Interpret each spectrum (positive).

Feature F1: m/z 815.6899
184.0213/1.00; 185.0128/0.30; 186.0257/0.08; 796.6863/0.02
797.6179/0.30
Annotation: Tentative composition C47H94N2O6P+. The selected precursor is its M+2 isotope peak. It comes off at 23.3 min.

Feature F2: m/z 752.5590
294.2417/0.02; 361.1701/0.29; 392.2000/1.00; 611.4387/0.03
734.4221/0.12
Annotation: Tentative composition C43H79NO7P+. This ion alone may not settle the call. It comes off at 21.8 min.

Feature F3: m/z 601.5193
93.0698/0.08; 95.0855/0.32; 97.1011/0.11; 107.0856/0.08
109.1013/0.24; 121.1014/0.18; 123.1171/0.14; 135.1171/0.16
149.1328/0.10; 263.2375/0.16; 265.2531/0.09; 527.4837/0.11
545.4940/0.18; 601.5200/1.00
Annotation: Tentative composition C39H69O4+. It comes off at 22.3 min.
Peak assignments: m/z 93.0698 C7H9+ | m/z 95.0855 C7H11+ | m/z 97.1011 C7H13+ | m/z 107.0856 C8H11+ | m/z 109.1013 C8H13+ | m/z 121.1014 C9H13+ | m/z 123.1171 C9H15+ | m/z 135.1171 C10H15+ | m/z 149.1328 C11H17+ | m/z 263.2375 C18H31O+ | m/z 265.2531 C18H33O+ | m/z 527.4837 C36H63O2+ | m/z 545.4940 C36H65O3+ | m/z 601.5200 precursor

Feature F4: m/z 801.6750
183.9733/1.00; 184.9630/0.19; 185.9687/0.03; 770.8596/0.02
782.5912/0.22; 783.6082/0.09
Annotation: Tentative composition C46H92N2O6P+. The selected precursor is its M+2 isotope peak. It comes off at 22.7 min.

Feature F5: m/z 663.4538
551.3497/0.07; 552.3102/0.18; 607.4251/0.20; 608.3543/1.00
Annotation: The ion is C42H64O4P+. A better scan would help confirm this. Some main peaks are unassigned, so the spectrum may be mixed. It comes off at 21.1 min.

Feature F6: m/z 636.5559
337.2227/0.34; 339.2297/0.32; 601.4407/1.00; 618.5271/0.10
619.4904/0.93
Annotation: Tentative composition C39H74NO5+. Some main peaks are unassigned, so the spectrum may be mixed. It comes off at 22.5 min.

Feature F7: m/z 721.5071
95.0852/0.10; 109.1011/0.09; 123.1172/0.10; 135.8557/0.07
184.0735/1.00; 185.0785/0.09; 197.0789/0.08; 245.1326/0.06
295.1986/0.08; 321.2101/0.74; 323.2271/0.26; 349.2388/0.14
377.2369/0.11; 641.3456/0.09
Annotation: Low-mass fragments fit 123.1172 C9H15+, 109.1011 C8H13+, 95.0852 C7H11+. It comes off at 24.0 min.

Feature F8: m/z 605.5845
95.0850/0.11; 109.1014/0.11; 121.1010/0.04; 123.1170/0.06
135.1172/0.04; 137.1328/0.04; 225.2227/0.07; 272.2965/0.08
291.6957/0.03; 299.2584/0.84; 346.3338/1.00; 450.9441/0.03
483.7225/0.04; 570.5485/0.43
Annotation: Precursor loses H2O + NH3 to 570.5485. Low-mass fragments fit 123.1170 C9H15+, 109.1014 C8H13+, 95.0850 C7H11+. It comes off at 22.5 min.

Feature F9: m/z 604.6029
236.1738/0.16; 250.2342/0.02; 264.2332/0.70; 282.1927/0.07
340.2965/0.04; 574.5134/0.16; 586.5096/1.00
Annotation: Tentative composition C40H78NO2+. A better scan would help confirm this. Some main peaks are unassigned, so the spectrum may be mixed. It comes off at 24.4 min.

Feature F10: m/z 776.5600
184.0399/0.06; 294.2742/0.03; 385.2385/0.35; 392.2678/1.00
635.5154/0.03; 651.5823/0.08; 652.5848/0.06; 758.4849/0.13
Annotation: Tentative composition C45H79NO7P+. Likely class: Glycerophospholipids. A better scan would help confirm this. It comes off at 21.5 min.
Peak assignments: m/z 184.0399 C11H6NO2+ | m/z 385.2385 C24H33O4+

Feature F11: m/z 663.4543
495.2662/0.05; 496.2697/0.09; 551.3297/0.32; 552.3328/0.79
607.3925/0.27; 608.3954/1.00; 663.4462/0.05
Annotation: C42H64O4P+; most likely C42H63O4P as [M+H]+. No structure assigned. It comes off at 21.7 min.

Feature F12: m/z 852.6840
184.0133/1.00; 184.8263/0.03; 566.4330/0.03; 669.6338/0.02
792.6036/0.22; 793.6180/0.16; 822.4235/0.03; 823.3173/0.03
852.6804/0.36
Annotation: Tentative composition C50H95NO7P+. A better scan would help confirm this. It comes off at 24.0 min.
Peak assignments: m/z 792.6036 C47H85O7P+• | m/z 852.6804 precursor

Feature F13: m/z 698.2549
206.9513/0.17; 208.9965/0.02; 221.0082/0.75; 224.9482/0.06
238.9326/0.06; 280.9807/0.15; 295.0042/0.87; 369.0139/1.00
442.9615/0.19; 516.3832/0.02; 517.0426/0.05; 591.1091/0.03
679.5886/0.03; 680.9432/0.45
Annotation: Likely siloxane background ion. A better scan would help confirm this. It comes off at 23.0 min.

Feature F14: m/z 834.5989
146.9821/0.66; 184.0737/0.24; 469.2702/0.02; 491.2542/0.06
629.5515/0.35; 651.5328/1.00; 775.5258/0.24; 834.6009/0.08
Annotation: Tentative composition C46H86NNaO8P+. Likely class: Glycerophospholipids. It comes off at 21.5 min.
Peak assignments: m/z 146.9821 C2H5NaO4P+ | m/z 491.2542 C25H41NaO6P+ | m/z 629.5515 C41H73O4+ | m/z 775.5258 C43H77NaO8P+ | m/z 834.6009 precursor

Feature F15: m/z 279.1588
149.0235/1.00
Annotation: C16H23O4+; most likely C16H22O4 as [M+H]+. No structure assigned. Likely class: Benzene and substituted derivatives. It comes off at 23.7 min.
Possible structures for C16H22O4 [M+H]+ (probability): Dibutyl phthalate, CCCCOC(=O)c1ccccc1C(=O)OCCCC 27% | Diisobutyl phthalate, CC(C)COC(=O)c1ccccc1C(=O)OCC(C)C 6% | Octyl hydrogen phthalate, CCCCCCCCOC(=O)c1ccccc1C(=O)O 6% | something else 61%
Peak assignments: m/z 149.0235 C8H5O3+

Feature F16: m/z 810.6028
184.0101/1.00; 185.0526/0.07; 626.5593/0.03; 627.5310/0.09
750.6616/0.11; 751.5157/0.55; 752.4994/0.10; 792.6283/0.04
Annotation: Tentative composition C46H85NO8P+. A better scan would help confirm this. It comes off at 21.1 min.

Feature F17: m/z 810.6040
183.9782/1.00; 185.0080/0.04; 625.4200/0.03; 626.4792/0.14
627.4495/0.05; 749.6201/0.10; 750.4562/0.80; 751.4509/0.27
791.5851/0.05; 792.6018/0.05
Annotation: Tentative composition C46H85NO8P+. A better scan would help confirm this. It comes off at 21.2 min.

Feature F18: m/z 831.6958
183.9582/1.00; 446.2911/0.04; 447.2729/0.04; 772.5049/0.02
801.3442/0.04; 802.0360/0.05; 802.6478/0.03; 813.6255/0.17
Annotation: Tentative composition C47H96N2O7P+. A better scan would help confirm this. Some main peaks are unassigned, so the spectrum may be mixed. It comes off at 22.6 min.

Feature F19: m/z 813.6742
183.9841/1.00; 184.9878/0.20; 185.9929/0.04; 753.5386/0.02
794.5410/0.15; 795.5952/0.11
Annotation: Tentative composition C47H92N2O6P+. The selected precursor is its M+2 isotope peak. It comes off at 22.2 min.

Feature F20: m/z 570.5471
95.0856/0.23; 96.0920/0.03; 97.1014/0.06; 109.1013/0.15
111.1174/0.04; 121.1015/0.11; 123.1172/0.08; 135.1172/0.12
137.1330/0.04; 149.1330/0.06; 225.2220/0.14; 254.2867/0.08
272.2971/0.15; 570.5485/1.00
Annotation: Tentative composition C35H72NO4+. A better scan would help confirm this. It comes off at 22.5 min.
Peak assignments: m/z 95.0856 C7H11+ | m/z 97.1014 C7H13+ | m/z 109.1013 C8H13+ | m/z 111.1174 C8H15+ | m/z 121.1015 C9H13+ | m/z 123.1172 C9H15+ | m/z 135.1172 C10H15+ | m/z 137.1330 C10H17+ | m/z 149.1330 C11H17+ | m/z 225.2220 C15H29O+ | m/z 570.5485 precursor

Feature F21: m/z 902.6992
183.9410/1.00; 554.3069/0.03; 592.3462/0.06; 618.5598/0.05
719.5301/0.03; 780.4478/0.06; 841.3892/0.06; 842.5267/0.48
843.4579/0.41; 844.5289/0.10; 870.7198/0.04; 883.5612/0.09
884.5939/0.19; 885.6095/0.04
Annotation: Tentative composition C54H97NO7P+. A better scan would help confirm this. Some main peaks are unassigned, so the spectrum may be mixed. It comes off at 23.7 min.

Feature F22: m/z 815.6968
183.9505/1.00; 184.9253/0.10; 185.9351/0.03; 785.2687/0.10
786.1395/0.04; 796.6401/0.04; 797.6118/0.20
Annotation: Tentative composition C47H96N2O6P+. A better scan would help confirm this. Some main peaks are unassigned, so the spectrum may be mixed. It comes off at 23.9 min.

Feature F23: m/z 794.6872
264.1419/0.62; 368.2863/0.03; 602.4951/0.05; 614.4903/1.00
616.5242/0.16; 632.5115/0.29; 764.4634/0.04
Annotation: The ion is C48H92NO7+. A better scan would help confirm this. Some main peaks are unassigned, so the spectrum may be mixed. It comes off at 24.4 min.

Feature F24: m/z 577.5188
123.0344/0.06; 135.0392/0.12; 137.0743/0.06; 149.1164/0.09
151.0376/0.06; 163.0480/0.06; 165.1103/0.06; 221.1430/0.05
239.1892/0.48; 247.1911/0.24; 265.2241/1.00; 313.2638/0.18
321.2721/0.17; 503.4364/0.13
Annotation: The ion is C37H69O4+. A better scan would help confirm this. Some main peaks are unassigned, so the spectrum may be mixed. It comes off at 23.1 min.

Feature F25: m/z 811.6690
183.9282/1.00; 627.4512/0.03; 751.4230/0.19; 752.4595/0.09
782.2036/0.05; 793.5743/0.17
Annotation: Tentative composition C47H92N2O6P+. A better scan would help confirm this. Some main peaks are unassigned, so the spectrum may be mixed. It comes off at 22.6 min.

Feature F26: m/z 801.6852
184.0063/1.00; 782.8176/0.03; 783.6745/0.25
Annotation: Tentative composition C46H94N2O6P+. A better scan would help confirm this. It comes off at 24.5 min.

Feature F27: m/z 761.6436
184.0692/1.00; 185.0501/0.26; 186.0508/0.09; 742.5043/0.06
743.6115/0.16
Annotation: Tentative composition C43H88N2O6P+. The selected precursor is its M+2 isotope peak. It comes off at 22.2 min.

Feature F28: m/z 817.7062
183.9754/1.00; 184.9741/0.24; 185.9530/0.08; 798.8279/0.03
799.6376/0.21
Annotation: Tentative composition C47H96N2O6P+. The selected precursor is its M+2 isotope peak. It comes off at 24.4 min.

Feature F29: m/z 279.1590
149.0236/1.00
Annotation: Tentatively Dibutyl phthalate, CCCCOC(=O)c1ccccc1C(=O)OCCCC or a related isomer (C16H22O4, [M+H]+). Likely class: Benzene and substituted derivatives. It comes off at 23.5 min.
Possible structures for C16H22O4 [M+H]+ (probability): Dibutyl phthalate, CCCCOC(=O)c1ccccc1C(=O)OCCCC 52% | Diisobutyl phthalate, CC(C)COC(=O)c1ccccc1C(=O)OCC(C)C 7% | MEHP, CCCCC(CC)COC(=O)c1ccccc1C(=O)O 5% | something else 36%
Peak assignments: m/z 149.0236 C8H5O3+

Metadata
Source: Homo sapiens
Instrument: LTQ Velos ETD
Run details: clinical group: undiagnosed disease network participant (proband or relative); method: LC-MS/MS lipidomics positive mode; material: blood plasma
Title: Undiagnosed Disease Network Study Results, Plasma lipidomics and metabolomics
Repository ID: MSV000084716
